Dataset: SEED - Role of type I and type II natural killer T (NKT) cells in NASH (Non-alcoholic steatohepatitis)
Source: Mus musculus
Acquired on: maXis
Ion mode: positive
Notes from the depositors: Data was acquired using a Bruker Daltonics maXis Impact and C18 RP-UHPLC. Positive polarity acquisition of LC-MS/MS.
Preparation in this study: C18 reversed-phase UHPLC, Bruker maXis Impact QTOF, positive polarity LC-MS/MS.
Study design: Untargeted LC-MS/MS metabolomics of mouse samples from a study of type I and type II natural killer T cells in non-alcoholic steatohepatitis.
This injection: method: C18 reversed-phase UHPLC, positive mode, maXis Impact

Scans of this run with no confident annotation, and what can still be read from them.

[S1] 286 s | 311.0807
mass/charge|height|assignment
92.050|22|C6H6N+
108.044|34|C6H6NO+
156.011|31|C6H6NO2S+
156.076|100|C6H10N3O2+
206.084|15|
207.089|10|C11H13NO3+•
245.103|13|C12H13N4O2+ loss of H2O2S
263.081|80|
264.084|14|
311.080|14|C12H15N4O4S+ (precursor)
Result: Likely Sulfadimethoxine, COc1cc(NS(=O)(=O)c2ccc(N)cc2)nc(OC)n1 (C12H14N4O4S, [M+H]+).
Chance of each structure for C12H14N4O4S [M+H]+: Sulfadimethoxine, COc1cc(NS(=O)(=O)c2ccc(N)cc2)nc(OC)n1 (0.73) | sulphamoprine, COc1cc(OC)nc(NS(=O)(=O)c2ccc(N)cc2)n1 (0.11) | Sulfadoxine, COc1ncnc(NS(=O)(=O)c2ccc(N)cc2)c1OC (0.09) | other (0.07)

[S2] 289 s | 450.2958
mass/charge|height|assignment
110.070|38|C5H8N3+
140.070|8|C7H10NO2+
144.100|5|
156.076|34|C6H10N3O2+
404.292|30|C23H38N3O3+ loss of CH2O2
405.295|9|
406.309|8|
447.273|18|
448.281|12|
450.297|100|C24H40N3O5+ (precursor)
Result: C24H40N3O5+; most likely C24H39N3O5 as [M+H]+. No structure assigned. A better scan would help confirm this.

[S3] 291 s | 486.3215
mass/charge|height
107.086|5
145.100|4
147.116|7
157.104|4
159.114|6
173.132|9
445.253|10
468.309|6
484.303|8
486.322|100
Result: Best ion formula, uncertain: C29H44NO5+.

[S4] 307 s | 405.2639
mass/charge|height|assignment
145.101|35|C11H13+
213.164|39|C16H21+
305.225|29|C23H29+
323.237|67|C23H31O+ loss of CH6O4
341.249|48|
351.232|54|C24H31O2+ loss of 3 H2O
353.249|37|
369.242|92|C24H33O3+ loss of 2 H2O
370.246|30|
371.259|100|
Result: Ion formula C24H37O5+; adduct and structure open. Likely class: Steroids and steroid derivatives.

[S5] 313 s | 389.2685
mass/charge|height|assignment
119.085|27|C9H11+
133.101|31|C10H13+
145.101|31|C11H13+
147.117|42|C11H15+
159.117|47|C12H15+
199.147|31|C15H19+
335.237|43|C24H31O+ loss of 3 H2O
353.248|100|C24H33O2+ loss of 2 H2O
355.262|38|
371.257|70|C24H35O3+ loss of H2O
Result: [M+H-2H2O]+ of C24H40O6; probably CC(CCC(=O)O)C1CCC2C3C(O)C(O)C4CC(O)CCC4(C)C3CC(O)C12C or a near isomer.
Chance of each structure: 3beta,7alpha,12alpha-Trihydroxychol-5-en-24-oic Acid, CC(CCC(=O)O)C1CCC2C3C(O)C=C4CC(O)CCC4(C)C3CC(O)C12C as [M+H-H2O]+ (0.11) | CC(CCC(=O)O)C1CCC2C3C(O)C(O)C4CC(O)CCC4(C)C3CC(O)C12C as [M+H-2H2O]+ (0.05) | CC(CCC(=O)O)C1CCC2C3C(=O)C(O)C4CC(O)CCC4(C)C3CCC12C as [M+H-H2O]+ (0.04) | other (0.80)

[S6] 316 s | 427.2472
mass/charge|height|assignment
159.116|12|C12H15+
245.153|13|C16H21O2+
259.168|9|
299.198|9|C18H28NaO2+
353.247|100|C24H33O2+ loss of H3NaO3
354.248|27|
355.259|9|C22H36NaO2+ loss of C2O3
371.259|40|
372.261|9|
427.248|30|C24H36NaO5+ (precursor)
Result: [M+Na]+ of C24H36O5; probably 3a-7,12-diketo-cholanic-acid, CC(CCC(=O)O)C1CCC2C3C(=O)CC4CC(O)CCC4(C)C3CC(=O)C12C or a near isomer. Another ion of the same compound would help confirm this.

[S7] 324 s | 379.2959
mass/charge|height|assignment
147.081|43|C10H11O+
151.075|34|C9H11O2+
161.095|26|C11H13O+
163.075|29|C10H11O2+
175.075|36|C11H11O2+
175.112|28|C12H15O+
245.191|35|
273.185|38|
344.260|100|
361.285|99|C22H37N2O2+ loss of H2O
Result: C22H39N2O3+; most likely C22H38N2O3 as [M+H]+. No structure assigned.

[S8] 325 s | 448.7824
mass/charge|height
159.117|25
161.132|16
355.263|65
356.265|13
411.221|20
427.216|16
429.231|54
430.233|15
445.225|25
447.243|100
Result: By mass alone: 161.132 C12H17+, 159.117 C12H15+. Formula: undetermined. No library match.

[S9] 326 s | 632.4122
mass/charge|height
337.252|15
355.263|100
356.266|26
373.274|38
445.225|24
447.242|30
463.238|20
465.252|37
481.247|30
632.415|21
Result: Formula: undetermined. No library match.

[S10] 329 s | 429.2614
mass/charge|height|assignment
135.115|3|
145.101|3|C11H13+
147.116|3|C11H15+
159.116|5|C12H15+
173.133|2|C13H17+
337.254|3|C24H33O+ loss of H5NaO4
353.246|4|C24H33O2+ loss of H5NaO3
355.260|6|C22H36NaO2+ loss of C2H2O3
427.245|17|
429.261|100|C24H38NaO5+ (precursor)
Result: C24H38NaO5+; most likely C24H38O5 as [M+Na]+. No structure assigned.

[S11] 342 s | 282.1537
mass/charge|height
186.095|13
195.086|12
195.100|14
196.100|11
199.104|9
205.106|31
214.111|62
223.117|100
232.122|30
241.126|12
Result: Formula: undetermined. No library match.

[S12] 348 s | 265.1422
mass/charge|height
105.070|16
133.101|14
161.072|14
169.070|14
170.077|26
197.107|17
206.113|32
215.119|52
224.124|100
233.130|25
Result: By mass alone: 133.101 C10H13+, 105.070 C8H9+. Formula: undetermined. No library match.

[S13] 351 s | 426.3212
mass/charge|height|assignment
133.100|7|C10H13+
145.101|10|C11H13+
147.117|10|C11H15+
159.115|13|
213.163|11|C16H21+
245.154|8|
353.248|8|
355.263|100|C24H35O2+ loss of H9NO3
356.267|25|
373.270|10|
Result: [M+NH4]+ of C24H40O5; probably cholic acid, CC(CCC(=O)O)C1CCC2C3C(O)CC4CC(O)CCC4(C)C3CC(O)C12C or a near isomer. Likely class: Steroids and steroid derivatives. A better scan would help confirm this.
Chance of each structure for C24H40O5 [M+NH4]+: cholic acid, CC(CCC(=O)O)C1CCC2C3C(O)CC4CC(O)CCC4(C)C3CC(O)C12C (0.10) | avicholic acid, CC(CCC(=O)O)C1C(O)CC2C3C(O)CC4CC(O)CCC4(C)C3CCC21C (0.09) | 1,3,12-Trihydroxycholan-24-oic acid, CC(CCC(=O)O)C1CCC2C3CCC4CC(O)CC(O)C4(C)C3CC(O)C12C (0.09) | CC(CCC(=O)O)C1CCC2C3C(O)CC4CC(O)CCC4(C)C3C(O)CC12C (0.07) | 3a,4b,12a-Trihydroxy-5b-cholanoic acid, CC(CCC(=O)O)C1CCC2C3CCC4C(O)C(O)CCC4(C)C3CC(O)C12C (0.06) | other (0.59)

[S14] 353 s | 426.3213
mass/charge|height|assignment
145.102|7|
147.117|8|C11H15+
159.117|12|
213.163|8|C16H21+
337.253|7|C24H33O+ loss of H11NO4
353.245|10|
355.262|100|C24H35O2+ loss of H9NO3
356.265|25|
371.258|17|
373.268|8|
Result: [M+NH4]+ of C24H40O5; probably cholic acid, CC(CCC(=O)O)C1CCC2C3C(O)CC4CC(O)CCC4(C)C3CC(O)C12C or a near isomer.
Chance of each structure for C24H40O5 [M+NH4]+: cholic acid, CC(CCC(=O)O)C1CCC2C3C(O)CC4CC(O)CCC4(C)C3CC(O)C12C (0.11) | avicholic acid, CC(CCC(=O)O)C1C(O)CC2C3C(O)CC4CC(O)CCC4(C)C3CCC21C (0.10) | 1,3,12-Trihydroxycholan-24-oic acid, CC(CCC(=O)O)C1CCC2C3CCC4CC(O)CC(O)C4(C)C3CC(O)C12C (0.10) | CC(CCC(=O)O)C1CCC2C3C(O)CC4CC(O)CCC4(C)C3C(O)CC12C (0.08) | 3a,4b,12a-Trihydroxy-5b-cholanoic acid, CC(CCC(=O)O)C1CCC2C3CCC4C(O)C(O)CCC4(C)C3CC(O)C12C (0.06) | other (0.55)

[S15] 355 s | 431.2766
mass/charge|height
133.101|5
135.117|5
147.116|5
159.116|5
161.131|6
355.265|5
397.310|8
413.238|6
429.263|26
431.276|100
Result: Ion formula C24H40NaO5+; adduct and structure open.

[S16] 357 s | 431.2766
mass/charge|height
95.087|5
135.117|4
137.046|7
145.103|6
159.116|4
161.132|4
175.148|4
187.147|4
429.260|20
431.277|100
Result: Ion formula C24H40NaO5+; adduct and structure open.

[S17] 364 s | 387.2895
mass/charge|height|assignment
121.101|37|C9H13+
133.101|55|C10H13+
135.117|49|C10H15+
145.101|46|C11H13+
147.116|70|C11H15+
159.116|100|C12H15+
161.132|84|C12H17+
173.132|46|C13H17+
213.164|48|C16H21+
369.279|95|C25H37O2+ loss of H2O
Result: [M+H-2H2O]+ of C25H42O5; probably COC(=O)CCC(C)C1CCC2C3C(O)C(O)C4CC(O)CCC4(C)C3CCC12C or a near isomer.
Chance of each structure: COC(=O)CCC(C)C1CCC2C3C(O)C(O)C4CC(O)CCC4(C)C3CCC12C as [M+H-2H2O]+ (0.23) | COC(=O)CCC(C)C1CCC2C3C(O)CC4(O)CC(O)CCC4(C)C3CCC12C as [M+H-2H2O]+ (0.08) | COC(=O)CCC(C)C1CCC2C3CC(=O)C4CC(O)CCC4(C)C3CCC12C as [M+H-H2O]+ (0.04) | other (0.65)

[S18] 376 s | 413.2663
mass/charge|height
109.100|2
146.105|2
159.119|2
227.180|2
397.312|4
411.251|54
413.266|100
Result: Best ion formula, uncertain: C24H38NaO4+. A better scan would help confirm this.

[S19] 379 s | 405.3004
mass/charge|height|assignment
105.070|35|C8H9+
133.100|40|C10H13+
145.100|32|C11H13+
147.116|48|C11H15+
159.116|100|C12H15+
161.132|41|C12H17+
173.131|32|C13H17+
199.148|33|C15H19+
337.252|34|C24H33O+ loss of CH8O3
369.279|94|C25H37O2+ loss of 2 H2O
Result: [M+H]+ of C25H40O4; probably COC(=O)CCC(C)C1CCC2C3CC(=O)C4CC(O)CCC4(C)C3CCC12C or a near isomer.
Chance of each structure for C25H40O4 [M+H]+: COC(=O)CCC(C)C1CCC2C3C(=O)CC4CC(O)CCC4(C)C3CCC12C (0.24) | COC(=O)CCC(C)C1CCC2C3CC(=O)C4CC(O)CCC4(C)C3CCC12C (0.08) | other (0.68)

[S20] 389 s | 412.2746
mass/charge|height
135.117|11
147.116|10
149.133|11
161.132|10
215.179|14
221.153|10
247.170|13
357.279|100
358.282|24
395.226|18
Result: By mass alone: 161.132 C12H17+, 149.133 C11H17+, 147.116 C11H15+, 135.117 C10H15+. Formula: undetermined. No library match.

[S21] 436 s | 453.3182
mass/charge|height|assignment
95.086|5|C7H11+
115.037|15|C3H8NaO3+
121.102|4|
133.101|3|C10H13+
149.133|4|
177.164|3|
198.127|2|
337.209|3|
361.276|4|
453.317|100|C24H46NaO6+ (precursor)
Result: C24H46NaO6+; most likely C24H46O6 as [M+Na]+. No structure assigned. A better scan would help confirm this.

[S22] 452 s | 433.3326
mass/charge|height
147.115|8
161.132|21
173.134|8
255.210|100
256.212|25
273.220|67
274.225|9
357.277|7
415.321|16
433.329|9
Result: Mass differences fit H2O to 415.321. Candidate ion formulas, none certain: C27H45O4+ 0.85. Under C27H45O4+: peaks explained: 415.321 C27H43O3+, 357.277 C24H37O2+, 273.220 C19H29O+, 255.210 C19H27+, 161.132 C12H17+. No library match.

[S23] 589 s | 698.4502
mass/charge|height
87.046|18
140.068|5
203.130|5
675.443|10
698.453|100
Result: Likely siloxane background ion. A better scan would help confirm this.

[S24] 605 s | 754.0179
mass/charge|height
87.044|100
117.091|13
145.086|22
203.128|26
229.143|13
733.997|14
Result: By mass alone: 145.086 C7H13O3+, 87.044 C4H7O2+. Formula: undetermined. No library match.

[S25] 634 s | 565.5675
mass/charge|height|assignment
281.295|14|C18H37N2+
282.279|100|C18H36NO+
283.281|18|
299.305|30|C18H39N2O+
309.327|16|C20H41N2+
310.310|92|C20H40NO+
311.313|18|
327.337|18|C20H43N2O+
328.339|7|
565.568|10|C36H73N2O2+ (precursor)
Result: [M+H]+ of C36H72N2O2; probably N-[2-(hexadecanoylamino)ethyl]octadecanamide, CCCCCCCCCCCCCCCCCC(=O)NCCNC(=O)CCCCCCCCCCCCCCC or a near isomer.
Chance of each structure for C36H72N2O2 [M+H]+: N-[2-(hexadecanoylamino)ethyl]octadecanamide, CCCCCCCCCCCCCCCCCC(=O)NCCNC(=O)CCCCCCCCCCCCCCC (0.73) | other (0.27)

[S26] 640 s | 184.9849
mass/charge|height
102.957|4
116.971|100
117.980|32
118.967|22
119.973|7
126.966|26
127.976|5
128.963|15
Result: Likely inorganic or metal-containing ion.

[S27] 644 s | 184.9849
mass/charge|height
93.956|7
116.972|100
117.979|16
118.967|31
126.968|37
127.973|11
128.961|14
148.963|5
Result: Likely inorganic or metal-containing ion.

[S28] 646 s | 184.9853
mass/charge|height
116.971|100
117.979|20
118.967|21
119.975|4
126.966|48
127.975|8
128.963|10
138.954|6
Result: Likely inorganic or metal-containing ion.

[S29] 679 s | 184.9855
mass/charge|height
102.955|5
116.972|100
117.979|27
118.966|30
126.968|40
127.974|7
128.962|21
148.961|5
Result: Likely inorganic or metal-containing ion.

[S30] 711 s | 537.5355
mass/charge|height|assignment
162.998|3|
281.294|15|C18H37N2+
282.279|100|C18H36NO+
283.282|20|
299.306|23|C18H39N2O+
300.311|4|
Result: Tentatively N-[2-(hexadecanoylamino)ethyl]hexadecanamide, CCCCCCCCCCCCCCCC(=O)NCCNC(=O)CCCCCCCCCCCCCCC or a related isomer (C34H68N2O2, [M+H]+).
Chance of each structure for C34H68N2O2 [M+H]+: N-[2-(hexadecanoylamino)ethyl]hexadecanamide, CCCCCCCCCCCCCCCC(=O)NCCNC(=O)CCCCCCCCCCCCCCC (0.68) | other (0.32)

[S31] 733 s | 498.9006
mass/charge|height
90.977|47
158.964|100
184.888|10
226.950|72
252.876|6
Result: Reads as salt cluster ion (C7H3O10F6Na6+).

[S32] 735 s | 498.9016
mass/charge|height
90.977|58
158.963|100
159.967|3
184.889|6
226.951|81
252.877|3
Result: Reads as salt cluster ion (C7H3O10F6Na6+).

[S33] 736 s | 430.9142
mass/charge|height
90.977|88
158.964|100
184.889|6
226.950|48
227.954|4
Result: Reads as salt cluster ion (C6H6O12Na7+).

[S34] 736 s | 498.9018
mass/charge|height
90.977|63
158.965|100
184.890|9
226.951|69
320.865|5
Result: Reads as salt cluster ion (C7H3O10F6Na6+).
